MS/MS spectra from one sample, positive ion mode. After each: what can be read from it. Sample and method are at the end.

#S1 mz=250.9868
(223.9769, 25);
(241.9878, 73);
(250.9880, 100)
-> Reads as inorganic or metal-containing ion. RT = 77.5 min

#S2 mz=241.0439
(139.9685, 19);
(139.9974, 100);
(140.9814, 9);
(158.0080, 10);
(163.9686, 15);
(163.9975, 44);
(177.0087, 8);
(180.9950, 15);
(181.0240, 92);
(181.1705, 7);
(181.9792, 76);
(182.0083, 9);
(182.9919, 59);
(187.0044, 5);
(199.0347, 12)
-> Reads as inorganic or metal-containing ion. A better scan would help confirm this. RT = 78.0 min

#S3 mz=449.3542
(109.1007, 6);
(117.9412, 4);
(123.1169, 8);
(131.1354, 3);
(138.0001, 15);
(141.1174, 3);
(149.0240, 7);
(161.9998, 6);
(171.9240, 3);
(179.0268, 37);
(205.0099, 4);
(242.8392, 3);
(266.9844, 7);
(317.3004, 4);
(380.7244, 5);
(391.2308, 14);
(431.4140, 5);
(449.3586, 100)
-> Fragments with one fitting formula: 123.1169 C9H15+, 109.1007 C8H13+. RT = 77.8 min

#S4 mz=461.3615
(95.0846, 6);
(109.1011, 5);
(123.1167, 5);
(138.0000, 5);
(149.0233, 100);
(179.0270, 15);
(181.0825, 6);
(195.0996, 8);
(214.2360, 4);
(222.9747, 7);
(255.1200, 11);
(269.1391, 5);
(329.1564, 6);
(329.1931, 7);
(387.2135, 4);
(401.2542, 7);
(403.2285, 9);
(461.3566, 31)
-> Tentative composition C29H49O4+. RT = 77.3 min.
Possible structures for C29H48O4 [M+H]+ (probability): 0.06 1-O-decyl 2-O-undecyl benzene-1,2-dicarboxylate, CCCCCCCCCCCOC(=O)c1ccccc1C(=O)OCCCCCCCCCC; 0.05 2-henicosoxycarbonylbenzoic acid, CCCCCCCCCCCCCCCCCCCCCOC(=O)c1ccccc1C(=O)O; 0.89 none of these
Assigned peaks: 95.0846 C7H11+; 109.1011 C8H13+; 123.1167 C9H15+; 149.0233 C8H5O3+

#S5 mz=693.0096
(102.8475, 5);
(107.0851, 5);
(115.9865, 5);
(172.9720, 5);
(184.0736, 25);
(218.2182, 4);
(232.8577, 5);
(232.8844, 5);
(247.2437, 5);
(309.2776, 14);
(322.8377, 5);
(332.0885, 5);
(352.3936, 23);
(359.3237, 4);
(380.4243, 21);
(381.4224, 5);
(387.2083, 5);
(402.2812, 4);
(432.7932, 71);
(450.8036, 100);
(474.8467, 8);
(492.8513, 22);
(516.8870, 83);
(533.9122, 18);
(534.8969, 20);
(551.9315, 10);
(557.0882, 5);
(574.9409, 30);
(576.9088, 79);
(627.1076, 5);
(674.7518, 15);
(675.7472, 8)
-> Reads as inorganic or metal-containing ion. RT = 77.8 min

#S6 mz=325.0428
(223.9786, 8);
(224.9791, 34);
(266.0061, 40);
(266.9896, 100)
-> Formula candidates: C9H14N2O9P+ 0.20. RT = 77.7 min

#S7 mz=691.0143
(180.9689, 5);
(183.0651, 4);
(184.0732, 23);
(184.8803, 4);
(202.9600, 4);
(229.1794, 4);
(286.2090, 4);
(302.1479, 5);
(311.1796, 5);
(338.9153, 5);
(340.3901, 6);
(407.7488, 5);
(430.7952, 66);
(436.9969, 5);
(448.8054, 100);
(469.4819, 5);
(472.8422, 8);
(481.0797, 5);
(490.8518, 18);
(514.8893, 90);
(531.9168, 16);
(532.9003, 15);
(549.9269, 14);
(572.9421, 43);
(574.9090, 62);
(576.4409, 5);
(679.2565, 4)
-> Reads as inorganic or metal-containing ion. RT = 77.6 min

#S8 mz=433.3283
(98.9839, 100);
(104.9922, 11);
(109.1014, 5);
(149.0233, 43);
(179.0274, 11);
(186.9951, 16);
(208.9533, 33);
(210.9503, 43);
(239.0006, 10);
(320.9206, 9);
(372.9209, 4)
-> Tentative composition C27H45O4+. A better scan would help confirm this. Some main peaks are unassigned, so the spectrum may be mixed. RT = 77.5 min

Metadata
Organism or sample type: Homo sapiens
Mass spectrometer: LTQ Orbitrap Velos
Time: 18 hours
Treatment: MERS-CoV expressing RFP infection
Method: lipidomics, positive mode
Material: Calu-3 2B4 cells
Project: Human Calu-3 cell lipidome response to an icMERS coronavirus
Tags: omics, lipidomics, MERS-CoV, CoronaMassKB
